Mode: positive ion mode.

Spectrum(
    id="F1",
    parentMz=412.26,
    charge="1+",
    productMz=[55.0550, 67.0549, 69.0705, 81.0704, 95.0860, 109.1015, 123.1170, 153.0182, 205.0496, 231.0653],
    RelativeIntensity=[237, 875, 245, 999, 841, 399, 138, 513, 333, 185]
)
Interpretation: Small ions: 123.1170 C9H15+, 109.1015 C8H13+, 95.0860 C7H11+, 81.0704 C6H9+, 69.0705 C5H9+. Formula: undetermined. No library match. Retention time: 456 s.

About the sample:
Sample origin: Euphorbiaceae
MS platform: Q-Exactive Plus
Preparation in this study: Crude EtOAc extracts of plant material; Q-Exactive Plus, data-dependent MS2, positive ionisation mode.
Extract: ethyl acetate
Method: Q-Exactive Plus, ddMS2, positive mode
Setting: New Caledonia
Material: plant crude extract
Project: New Caledonian Euphorbiaceae part1
Repository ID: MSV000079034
